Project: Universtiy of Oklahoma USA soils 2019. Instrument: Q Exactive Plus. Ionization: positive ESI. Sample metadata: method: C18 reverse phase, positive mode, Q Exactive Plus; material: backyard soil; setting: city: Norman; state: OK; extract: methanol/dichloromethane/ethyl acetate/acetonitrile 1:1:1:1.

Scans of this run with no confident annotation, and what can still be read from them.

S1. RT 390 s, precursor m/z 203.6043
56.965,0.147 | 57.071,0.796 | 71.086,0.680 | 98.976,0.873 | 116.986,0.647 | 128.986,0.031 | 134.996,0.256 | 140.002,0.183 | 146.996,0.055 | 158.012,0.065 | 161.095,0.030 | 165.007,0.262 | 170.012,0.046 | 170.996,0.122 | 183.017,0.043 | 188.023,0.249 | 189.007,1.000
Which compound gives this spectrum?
No confident formula. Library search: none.

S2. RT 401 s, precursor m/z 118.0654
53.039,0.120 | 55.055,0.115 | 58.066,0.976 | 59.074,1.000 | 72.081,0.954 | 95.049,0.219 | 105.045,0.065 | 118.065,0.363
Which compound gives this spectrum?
The ion is C8H8N+.

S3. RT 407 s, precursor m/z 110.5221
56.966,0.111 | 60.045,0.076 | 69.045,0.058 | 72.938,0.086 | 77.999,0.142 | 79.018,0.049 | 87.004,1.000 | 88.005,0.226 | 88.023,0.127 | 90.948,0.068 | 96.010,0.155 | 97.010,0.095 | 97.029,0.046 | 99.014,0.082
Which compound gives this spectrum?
No confident formula. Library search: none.

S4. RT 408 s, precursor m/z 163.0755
95.050,0.037 | 105.034,1.000 C7H5O+ | 140.030,0.131 | 163.075,0.180 precursor
What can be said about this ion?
C10H11O2+; most likely C10H10O2 as [M+H]+. No structure assigned. Confidence 0.88.
Structure candidates for C10H10O2 [M+H]+, most likely first: Benzoylacetone, CC(=O)CC(=O)c1ccccc1, p=0.30; Allyl benzoate, C=CCOC(=O)c1ccccc1, p=0.17; 1-(7-methoxycyclohepta-1,3,4,6-tetraen-1-yl)ethanone, COC1=CC=C=CC=C1C(C)=O, p=0.10; something else, p=0.43

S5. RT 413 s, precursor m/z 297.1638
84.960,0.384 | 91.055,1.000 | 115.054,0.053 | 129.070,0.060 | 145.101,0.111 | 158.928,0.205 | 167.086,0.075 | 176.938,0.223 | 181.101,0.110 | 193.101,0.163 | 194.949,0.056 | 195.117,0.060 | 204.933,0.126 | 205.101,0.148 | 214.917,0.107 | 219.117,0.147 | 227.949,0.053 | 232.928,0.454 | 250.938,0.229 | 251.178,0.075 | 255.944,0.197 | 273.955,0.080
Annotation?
The ion is C23H21+. This scan alone may not settle the call.

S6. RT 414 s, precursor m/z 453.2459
57.071,0.029 C4H9+ | 67.055,0.046 C5H7+ | 71.086,0.044 C5H11+ | 91.055,0.032 C7H7+ | 93.070,0.094 C7H9+ | 95.086,0.181 C7H11+ | 107.086,0.031 C8H11+ | 133.101,0.025 | 139.075,0.156 C8H11O2+ | 157.086,0.700 C8H13O3+ | 199.096,0.462 C10H15O4+ | 378.081,0.022 | 435.289,0.025 | 453.245,1.000 precursor
Annotation?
C22H38NaO8+; most likely C22H38O8 as [M+Na]+. No structure assigned. Confidence 0.87.

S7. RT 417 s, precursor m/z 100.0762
55.019,0.037 C3H3O+ | 55.055,0.436 C4H7+ | 56.050,0.035 C3H6N+ | 57.071,0.118 C4H9+ | 59.061,0.029 | 72.045,0.056 C3H6NO+ | 72.081,0.049 C4H10N+ | 82.029,0.050 | 83.013,0.128 | 83.024,0.047 | 83.050,0.161 C5H7O+ | 83.086,0.171 | 100.076,1.000 precursor
Annotation?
C5H10NO+; most likely C5H9NO as [M+H]+. No structure assigned. Confidence 0.72.

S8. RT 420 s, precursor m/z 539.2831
57.071,0.037 C4H9+ | 67.055,0.034 C5H7+ | 71.086,0.042 C5H11+ | 79.055,0.129 C6H7+ | 81.070,0.039 C6H9+ | 91.054,0.293 C7H7+ | 93.070,0.538 C7H9+ | 95.050,0.039 C6H7O+ | 105.070,0.124 C8H9+ | 107.086,0.030 | 119.086,0.049 C9H11+ | 121.065,0.036 C8H9O+ | 121.101,0.117 C9H13+ | 155.070,0.052 C8H11O3+ | 165.091,0.771 C10H13O2+ | 183.101,0.408 C10H15O3+ | 201.112,0.035 C10H17O4+ | 225.112,0.754 C12H17O4+ | 243.123,0.036 C12H19O5+ | 285.132,0.250 C12H22NaO6+ | 367.137,0.032 C16H24NaO8+ | 539.282,1.000 precursor
What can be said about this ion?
C26H44NaO10+; most likely C26H44O10 as [M+Na]+. No structure assigned. Confidence 0.88.

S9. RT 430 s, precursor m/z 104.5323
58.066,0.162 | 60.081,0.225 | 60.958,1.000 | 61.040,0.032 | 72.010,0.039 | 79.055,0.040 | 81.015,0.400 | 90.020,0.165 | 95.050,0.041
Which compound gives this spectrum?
No confident formula. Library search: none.

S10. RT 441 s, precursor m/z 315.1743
91.055,0.384 C7H7+ | 95.086,0.031 | 117.070,1.000 C9H9+ | 131.085,0.043 C10H11+ | 133.101,0.033 | 143.086,0.038 | 145.065,0.063 C10H9O+ | 147.080,0.060 C10H11O+ | 149.096,0.063 C10H13O+ | 157.065,0.043 C11H9O+ | 159.117,0.031 | 171.080,0.126 C12H11O+ | 187.112,0.600 C13H15O+ | 199.111,0.078 C14H15O+ | 209.132,0.034 | 213.127,0.081 C15H17O+ | 227.143,0.088 C16H19O+ | 269.189,0.188 | 297.184,0.040
What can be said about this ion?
The ion is C23H23O+. This scan alone may not settle the call. Confidence 0.95.
Structure candidates for C23H22O [M+H]+, most likely first: 1,3,5-triphenylpentan-1-one, O=C(CC(CCc1ccccc1)c1ccccc1)c1ccccc1, p=0.27; something else, p=0.73

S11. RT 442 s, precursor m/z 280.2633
55.055,0.646 C4H7+ | 56.965,0.119 | 57.071,0.247 C4H9+ | 67.055,0.721 C5H7+ | 69.071,0.704 C5H9+ | 71.086,0.192 C5H11+ | 81.070,0.942 C6H9+ | 83.086,0.624 C6H11+ | 91.055,0.231 C7H7+ | 93.070,0.265 C7H9+ | 95.086,1.000 C7H11+ | 97.102,0.290 C7H13+ | 105.070,0.221 C8H9+ | 109.101,0.677 C8H13+ | 119.086,0.124 C9H11+ | 121.101,0.253 C9H13+ | 123.117,0.251 C9H15+ | 133.101,0.199 C10H13+ | 165.164,0.114 C12H21+ | 245.226,0.523 C18H29+ | 263.237,0.761 C18H31O+ | 280.263,0.833 precursor
What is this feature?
A weak lead: FA 18:2 amide, C18H33NO, [M+H]+. Confidence 0.66.

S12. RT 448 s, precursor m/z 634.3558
57.071,0.046 C4H9+ | 79.055,0.045 C6H7+ | 91.054,0.098 C7H7+ | 93.070,0.034 C7H9+ | 105.070,0.078 C8H9+ | 107.086,0.032 C8H11+ | 117.070,0.037 C9H9+ | 119.086,0.039 C9H11+ | 131.085,0.095 C10H11+ | 133.101,0.040 C10H13+ | 145.101,0.040 C11H13+ | 147.116,0.047 C11H15+ | 202.158,0.046 | 214.159,0.115 C15H20N+ | 232.169,0.039 C13H20N4+• | 233.153,0.049 C15H21O2+ | 242.154,0.041 C16H20NO+ | 260.163,0.180 C12H18N7+ | 278.175,0.133 C16H24NO3+ | 320.185,0.083 | 574.333,0.092 C28H44N7O6+ | 634.355,1.000 precursor
What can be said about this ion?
Ion formula probably C30H48N7O8+. This spectrum alone may not be enough to confirm it. Confidence 0.66.

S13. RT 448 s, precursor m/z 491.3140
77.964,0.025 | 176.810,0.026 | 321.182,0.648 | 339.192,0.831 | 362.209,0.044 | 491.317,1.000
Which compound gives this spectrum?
Candidate ion formulas, none certain: C25H48O7P+ (67% of fragment height). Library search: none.

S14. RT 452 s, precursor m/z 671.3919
64.959,0.018 | 74.053,0.018 | 110.093,0.018 | 130.009,0.017 | 207.187,0.018 | 231.066,0.018 C13H11O4+ | 263.105,0.020 C16H16NaO2+ | 337.176,0.153 | 339.193,0.089 C20H28NaO3+ | 353.171,0.090 | 355.191,0.029 C22H27O4+ | 357.203,0.192 C20H30NaO4+ | 371.182,0.034 C20H28NaO5+ | 592.763,0.023 | 653.384,0.020 C40H54NaO6+ | 671.390,1.000 precursor
Best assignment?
Tentatively Eucalyptolic acid, COc1cc(C=CC(=O)OC2C(O)CC3(C)C(CCC4(C)C3CC=C3C5CC(C)(C)CCC5(C(=O)O)CCC34C)C2(C)C)ccc1O or a related isomer (C40H56O7, [M+Na]+). This ion alone may not settle the call. Confidence 0.51.

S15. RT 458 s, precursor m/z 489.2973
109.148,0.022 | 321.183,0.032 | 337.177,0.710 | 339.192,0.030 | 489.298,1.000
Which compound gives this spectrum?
Candidate ion formulas, none certain: C30H42NaO4+ (66% of fragment height). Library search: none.

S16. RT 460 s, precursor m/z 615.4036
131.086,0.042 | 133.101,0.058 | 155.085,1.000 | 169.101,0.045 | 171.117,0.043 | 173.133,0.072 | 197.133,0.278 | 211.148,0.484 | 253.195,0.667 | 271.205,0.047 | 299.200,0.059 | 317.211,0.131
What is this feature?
Candidate ion formulas, none certain: C40H55O5+ (100% of fragment height); C33H60O8P+ (100% of fragment height). The first would be C40H54O5 as [M+H]+. If C40H55O5+: fragments: 317.211 C20H29O3+, 299.200 C20H27O2+, 271.205 C19H27O+, 253.195 C19H25+, 211.148 C16H19+, 197.133 C15H17+, 173.133 C13H17+, 171.117 C13H15+, 169.101 C13H13+, 155.085 C12H11+, 133.101 C10H13+, 131.086 C10H11+. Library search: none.

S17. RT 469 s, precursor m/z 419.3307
79.055,0.175 C6H7+ | 81.070,0.076 C6H9+ | 91.055,0.115 C7H7+ | 93.070,0.245 C7H9+ | 95.086,0.095 C7H11+ | 105.070,0.126 C8H9+ | 107.049,0.075 C7H7O+ | 107.086,0.083 C8H11+ | 109.101,0.109 C8H13+ | 117.070,0.061 C9H9+ | 119.086,0.062 C9H11+ | 121.101,1.000 C9H13+ | 133.101,0.298 C10H13+ | 135.117,0.068 C10H15+ | 143.086,0.053 C11H11+ | 145.101,0.065 C11H13+ | 147.117,0.055 C11H15+ | 159.117,0.051 C12H15+ | 163.111,0.127 C11H15O+ | 281.226,0.092 C21H29+ | 299.237,0.062 C21H31O+ | 419.332,0.154 precursor
Best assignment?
Ion formula probably C30H43O+. Confidence 0.74.

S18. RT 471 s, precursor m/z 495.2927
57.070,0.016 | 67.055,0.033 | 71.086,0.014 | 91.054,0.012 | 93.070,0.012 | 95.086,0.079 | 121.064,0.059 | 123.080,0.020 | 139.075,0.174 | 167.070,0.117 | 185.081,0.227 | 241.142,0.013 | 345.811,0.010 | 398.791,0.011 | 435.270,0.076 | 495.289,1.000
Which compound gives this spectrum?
Fragments with one fitting formula: 95.086 C7H11+, 93.070 C7H9+, 91.054 C7H7+, 71.086 C5H11+, 67.055 C5H7+, 57.070 C4H9+. Candidate ion formulas, none certain: C25H44NaO8+ (85% of fragment height). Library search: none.

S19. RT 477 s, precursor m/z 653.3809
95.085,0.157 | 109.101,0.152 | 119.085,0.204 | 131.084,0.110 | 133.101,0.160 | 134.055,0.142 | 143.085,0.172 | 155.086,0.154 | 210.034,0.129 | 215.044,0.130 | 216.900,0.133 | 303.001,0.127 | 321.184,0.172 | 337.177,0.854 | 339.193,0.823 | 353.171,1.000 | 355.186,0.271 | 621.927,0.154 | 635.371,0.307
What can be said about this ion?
Neutral losses: H2O to 635.371. Fragments with one fitting formula: 155.086 C12H11+, 133.101 C10H13+, 119.085 C9H11+, 109.101 C8H13+, 95.085 C7H11+. Candidate ion formulas, none certain: C37H53N2O8+ (80% of fragment height). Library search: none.

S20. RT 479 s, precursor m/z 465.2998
67.055,0.084 C5H7+ | 81.070,0.190 C6H9+ | 93.070,0.080 C7H9+ | 95.086,0.094 C7H11+ | 105.070,0.094 C8H9+ | 107.086,0.062 C8H11+ | 109.065,0.051 C7H9O+ | 109.101,0.179 C8H13+ | 117.069,0.047 C9H9+ | 123.118,0.189 C9H15+ | 131.086,0.065 C10H11+ | 133.101,0.316 C10H13+ | 145.064,0.056 C10H9O+ | 151.111,0.102 C10H15O+ | 171.080,0.079 C12H11O+ | 173.132,0.053 C13H17+ | 187.112,0.967 C13H15O+ | 199.111,0.089 | 213.127,0.060 | 269.189,0.065 C19H25O+ | 315.195,1.000 C20H27O3+ | 400.002,0.047
Annotation?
Ion formula probably C30H41O4+. Confidence 0.59.

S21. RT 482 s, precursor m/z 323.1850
57.071,0.046 C4H9+ | 71.050,0.059 C4H7O+ | 83.050,0.095 C5H7O+ | 101.060,0.035 | 107.049,0.054 C7H7O+ | 147.080,0.199 C10H11O+ | 149.059,0.074 C9H9O2+ | 161.081,0.063 C7H13O4+ | 163.111,1.000 C11H15O+ | 267.122,0.054 C14H19O5+ | 323.185,0.662 precursor
Best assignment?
Ion formula probably C18H27O5+. Confidence 0.60.
Structure candidates for C18H26O5 [M+H]+, most likely first: CC(C)(C)c1cc(CCC(=O)OCC2(CO)COC2)ccc1O (in silico), p=0.14; something else, p=0.86

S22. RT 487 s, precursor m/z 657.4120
107.049,0.054 C7H7O+ | 163.112,0.093 C11H15O+ | 267.121,0.060 C12H20NaO5+ | 321.182,0.636 C20H26NaO2+ | 323.188,0.037 | 339.192,1.000 C20H28NaO3+ | 341.207,0.087 | 355.188,0.031 | 357.202,0.065 | 362.209,0.085 | 657.408,0.483 precursor
What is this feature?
C40H58NaO6+; most likely C40H58O6 as [M+Na]+. No structure assigned. Confidence 0.72.
Structure candidates for C40H58O6 [M+Na]+, most likely first: CC1=CC2OC(OOC3OC4C=C(C)CCC=C(C)CCC5OC5(C)CCC4=C3C)C(C)=C2CCC2(C)OC2CCC(C)=CCC1, p=0.08; C=C1CCC2C(C)(C)CCCC2(C)C1CC=C(C=O)CC(=O)OC1OC(=O)C(=CCC2C(=C)CCC3C(C)(C)CCCC23C)C1O, p=0.03; something else, p=0.89
